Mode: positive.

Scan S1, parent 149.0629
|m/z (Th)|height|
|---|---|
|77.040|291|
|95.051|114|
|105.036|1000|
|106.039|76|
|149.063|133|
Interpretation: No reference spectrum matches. Tentative formulas, best first: C6H13O2S+, score 0.53. Top candidate: [M+H]+ of C6H12O2S. Assuming C6H13O2S+: fragment formulas: 105.036 C4H9OS+, 77.040 C3H9S+. Observed at 359 s.

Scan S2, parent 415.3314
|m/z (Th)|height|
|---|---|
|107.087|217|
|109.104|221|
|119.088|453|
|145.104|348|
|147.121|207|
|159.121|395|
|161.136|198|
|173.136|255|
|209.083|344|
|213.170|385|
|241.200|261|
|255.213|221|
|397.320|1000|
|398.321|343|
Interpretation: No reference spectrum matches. No confident formula. Neutral losses: H2O to 397.320. Low-mass fragments fit 107.087 C8H11+. Observed at 362 s.

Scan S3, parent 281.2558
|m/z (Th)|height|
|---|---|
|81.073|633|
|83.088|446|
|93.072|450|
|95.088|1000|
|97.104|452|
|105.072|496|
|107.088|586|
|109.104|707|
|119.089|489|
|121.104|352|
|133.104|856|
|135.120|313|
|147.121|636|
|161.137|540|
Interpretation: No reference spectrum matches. No confident formula. Observed at 396 s.

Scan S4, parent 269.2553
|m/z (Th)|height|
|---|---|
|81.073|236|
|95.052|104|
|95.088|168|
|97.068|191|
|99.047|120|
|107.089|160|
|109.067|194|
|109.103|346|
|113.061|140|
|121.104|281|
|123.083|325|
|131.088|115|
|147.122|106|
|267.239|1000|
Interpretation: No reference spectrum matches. No confident formula. Observed at 402 s.

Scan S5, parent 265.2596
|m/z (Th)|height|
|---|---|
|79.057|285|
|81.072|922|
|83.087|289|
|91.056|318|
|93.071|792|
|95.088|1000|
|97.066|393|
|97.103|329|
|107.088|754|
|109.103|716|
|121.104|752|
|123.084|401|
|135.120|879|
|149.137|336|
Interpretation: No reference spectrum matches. No confident formula. Observed at 419 s.

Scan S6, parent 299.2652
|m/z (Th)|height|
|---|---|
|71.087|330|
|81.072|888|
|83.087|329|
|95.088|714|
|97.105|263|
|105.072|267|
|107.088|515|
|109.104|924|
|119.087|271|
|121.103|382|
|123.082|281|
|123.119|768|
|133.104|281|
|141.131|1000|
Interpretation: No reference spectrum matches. No confident formula. Low-mass fragments fit 71.087 C5H11+. Observed at 428 s.

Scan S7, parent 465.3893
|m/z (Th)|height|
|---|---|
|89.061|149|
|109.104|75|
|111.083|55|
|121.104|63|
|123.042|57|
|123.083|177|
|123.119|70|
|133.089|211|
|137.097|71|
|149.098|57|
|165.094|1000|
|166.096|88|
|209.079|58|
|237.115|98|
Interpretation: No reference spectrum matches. No confident formula. Low-mass fragments fit 137.097 C9H13O+, 89.061 C4H9O2+. Observed at 431 s.

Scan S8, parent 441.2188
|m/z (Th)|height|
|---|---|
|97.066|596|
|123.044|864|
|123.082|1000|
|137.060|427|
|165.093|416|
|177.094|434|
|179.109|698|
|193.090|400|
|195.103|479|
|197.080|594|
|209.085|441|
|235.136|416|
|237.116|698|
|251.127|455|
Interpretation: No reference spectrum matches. No confident formula. Observed at 444 s.

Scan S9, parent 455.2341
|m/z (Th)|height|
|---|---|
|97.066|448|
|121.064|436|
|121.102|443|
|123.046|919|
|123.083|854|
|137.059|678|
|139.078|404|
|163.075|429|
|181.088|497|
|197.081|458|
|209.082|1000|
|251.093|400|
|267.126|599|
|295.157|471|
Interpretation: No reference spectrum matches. No confident formula. Low-mass fragments fit 121.102 C9H13+. Observed at 451 s.

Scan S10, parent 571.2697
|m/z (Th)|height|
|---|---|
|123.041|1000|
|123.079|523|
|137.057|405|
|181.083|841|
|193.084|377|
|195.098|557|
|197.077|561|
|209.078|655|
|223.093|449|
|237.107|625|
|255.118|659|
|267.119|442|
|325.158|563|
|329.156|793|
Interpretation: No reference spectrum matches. Tentative formulas, best first: C26H44NaO12+, score 0.11. Observed at 550 s.

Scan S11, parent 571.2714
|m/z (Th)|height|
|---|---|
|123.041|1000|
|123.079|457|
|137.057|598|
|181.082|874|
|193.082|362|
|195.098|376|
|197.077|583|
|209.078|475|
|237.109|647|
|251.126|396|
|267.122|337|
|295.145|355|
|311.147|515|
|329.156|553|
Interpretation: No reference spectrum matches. Tentative formulas, best first: C26H44NaO12+, score 0.11. Observed at 553 s.

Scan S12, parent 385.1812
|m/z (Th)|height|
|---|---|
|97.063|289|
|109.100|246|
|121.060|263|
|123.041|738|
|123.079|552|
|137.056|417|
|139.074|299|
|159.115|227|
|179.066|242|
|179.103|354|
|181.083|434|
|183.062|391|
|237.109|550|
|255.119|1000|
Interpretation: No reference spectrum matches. No confident formula. Observed at 562 s.

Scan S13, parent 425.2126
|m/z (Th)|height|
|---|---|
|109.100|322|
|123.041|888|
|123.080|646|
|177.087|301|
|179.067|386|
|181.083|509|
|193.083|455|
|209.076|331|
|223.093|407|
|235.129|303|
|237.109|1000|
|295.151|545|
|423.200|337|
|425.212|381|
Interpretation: Ion C20H34NaO8+, likely [M+Na]+ of C20H34O8; structure open. Observed at 571 s.
Assigned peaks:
425.212 C20H34NaO8+ precursor
223.093 C10H16NaO4+
209.076 C9H14NaO4+
193.083 C9H14NaO3+
181.083 C8H14NaO3+
179.067 C8H12NaO3+
177.087 C9H14NaO2+
123.041 C5H8NaO2+

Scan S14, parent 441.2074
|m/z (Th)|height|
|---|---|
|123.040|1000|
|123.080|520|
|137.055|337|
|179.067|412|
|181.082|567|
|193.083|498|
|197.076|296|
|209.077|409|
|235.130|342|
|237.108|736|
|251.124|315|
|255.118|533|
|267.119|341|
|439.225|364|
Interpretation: Ion C20H34NaO9+, likely [M+Na]+ of C20H34O9; structure open. This scan alone may not settle the call. Observed at 571 s.
Assigned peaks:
255.118 C11H20NaO5+
237.108 C11H18NaO4+
209.077 C9H14NaO4+
197.076 C8H14NaO4+
193.083 C9H14NaO3+
181.082 C8H14NaO3+
179.067 C8H12NaO3+
123.040 C5H8NaO2+

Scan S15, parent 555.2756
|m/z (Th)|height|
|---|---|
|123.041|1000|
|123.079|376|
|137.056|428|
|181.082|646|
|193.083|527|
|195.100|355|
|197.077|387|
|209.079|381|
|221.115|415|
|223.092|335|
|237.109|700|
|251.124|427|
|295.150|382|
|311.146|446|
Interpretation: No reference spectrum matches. Tentative formulas, best first: C26H44NaO11+, score 0.11. Observed at 579 s.

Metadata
Organism or sample type: Homo sapiens
Mass spectrometer: maXis
Sample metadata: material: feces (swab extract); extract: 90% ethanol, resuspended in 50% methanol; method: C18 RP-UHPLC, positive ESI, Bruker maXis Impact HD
Data set: feeding study
